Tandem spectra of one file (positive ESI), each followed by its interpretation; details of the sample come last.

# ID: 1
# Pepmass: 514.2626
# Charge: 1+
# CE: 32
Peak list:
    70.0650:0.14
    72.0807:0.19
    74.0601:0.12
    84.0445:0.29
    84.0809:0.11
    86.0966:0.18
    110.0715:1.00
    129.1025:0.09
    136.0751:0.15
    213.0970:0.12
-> By mass alone: 129.1025 C6H13N2O+, 110.0715 C5H8N3+, 86.0966 C5H12N+, 84.0809 C5H10N+, 84.0445 C4H6NO+, 74.0601 C3H8NO+, 72.0807 C4H10N+, 70.0650 C4H8N+. The spectrum may be mixed. Retention time: 6.5 min.

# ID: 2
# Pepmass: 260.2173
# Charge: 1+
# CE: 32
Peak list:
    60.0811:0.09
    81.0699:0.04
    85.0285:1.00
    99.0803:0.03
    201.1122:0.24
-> By mass alone: 60.0811 C3H10N+. The spectrum may be mixed. Retention time: 6.5 min.

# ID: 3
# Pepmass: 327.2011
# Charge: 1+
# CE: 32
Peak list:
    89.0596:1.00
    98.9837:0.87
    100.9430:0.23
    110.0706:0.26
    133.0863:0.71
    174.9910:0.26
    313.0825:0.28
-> [M+H]+ of C14H30O8: heptaethylene glycol, OCCOCCOCCOCCOCCOCCOCCO. Retention time: 6.5 min.

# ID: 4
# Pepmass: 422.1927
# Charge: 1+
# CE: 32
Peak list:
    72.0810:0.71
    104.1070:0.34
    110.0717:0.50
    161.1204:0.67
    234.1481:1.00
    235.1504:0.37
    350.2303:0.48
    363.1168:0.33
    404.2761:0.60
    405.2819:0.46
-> A weak lead: LPC 8:0;O, C16H34NO8P, [M+Na]+. A better scan would help confirm this. Estimated probability 0.76. The spectrum may be mixed. Retention time: 6.5 min.
Assigned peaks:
- 72.0810 C4H10N+
- 104.1070 C5H14NO+
- 161.1204 C11H15N+•
- 234.1481 C14H20NO2+

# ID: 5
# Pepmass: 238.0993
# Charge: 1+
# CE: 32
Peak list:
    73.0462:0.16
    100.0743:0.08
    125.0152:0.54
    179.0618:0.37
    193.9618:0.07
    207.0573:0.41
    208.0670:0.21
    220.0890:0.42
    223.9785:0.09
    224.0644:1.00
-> The ion is C13H17ClNO+. Likely class: Benzene and substituted derivatives. Estimated probability 1.00. The spectrum may be mixed. Retention time: 6.5 min.
Assigned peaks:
- 125.0152 C7H6Cl+
- 179.0618 C11H12Cl+ loss of C2H5NO
- 207.0573 C12H12ClO+ loss of CH5N
- 220.0890 C13H15ClN+ loss of H2O

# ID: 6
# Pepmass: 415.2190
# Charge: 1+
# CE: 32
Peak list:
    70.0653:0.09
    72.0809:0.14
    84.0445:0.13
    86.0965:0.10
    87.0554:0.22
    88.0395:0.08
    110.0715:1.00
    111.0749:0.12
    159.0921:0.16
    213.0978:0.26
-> Ion C18H31N4O7+, likely [M+H]+ of C18H30N4O7; structure open. A better scan would help confirm this. Estimated probability 0.91. The spectrum may be mixed. Retention time: 6.4 min.
Assigned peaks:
- 70.0653 C4H8N+
- 72.0809 C4H10N+
- 84.0445 C4H6NO+
- 86.0965 C5H12N+
- 87.0554 C3H7N2O+
- 88.0395 C3H6NO2+
- 110.0715 C5H8N3+
- 159.0921 C10H11N2+

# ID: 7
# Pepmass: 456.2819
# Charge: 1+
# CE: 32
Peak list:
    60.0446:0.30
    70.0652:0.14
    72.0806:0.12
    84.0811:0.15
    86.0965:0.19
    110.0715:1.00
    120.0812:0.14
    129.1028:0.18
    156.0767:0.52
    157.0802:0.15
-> By mass alone: 156.0767 C6H10N3O2+, 129.1028 C6H13N2O+, 120.0812 C8H10N+, 110.0715 C5H8N3+, 86.0965 C5H12N+, 84.0811 C5H10N+, 72.0806 C4H10N+, 70.0652 C4H8N+, 60.0446 C2H6NO+. Tentative formulas, best first: C21H38N5O6+ (81% of fragment height). The spectrum may be mixed. Retention time: 6.5 min.

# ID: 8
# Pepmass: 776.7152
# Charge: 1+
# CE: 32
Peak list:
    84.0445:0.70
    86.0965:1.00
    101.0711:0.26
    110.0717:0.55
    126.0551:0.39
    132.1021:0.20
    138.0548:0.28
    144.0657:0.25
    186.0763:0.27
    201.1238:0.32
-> By mass alone: 144.0657 C6H10NO3+, 138.0548 C7H8NO2+, 132.1021 C6H14NO2+, 126.0551 C6H8NO2+, 110.0717 C5H8N3+, 101.0711 C4H9N2O+, 86.0965 C5H12N+, 84.0445 C4H6NO+. The spectrum may be mixed. Retention time: 6.5 min.

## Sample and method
Mass spectrometer: Thermo Q Exactive HF-X Orbitrap
Run type: pooled QC
Sample: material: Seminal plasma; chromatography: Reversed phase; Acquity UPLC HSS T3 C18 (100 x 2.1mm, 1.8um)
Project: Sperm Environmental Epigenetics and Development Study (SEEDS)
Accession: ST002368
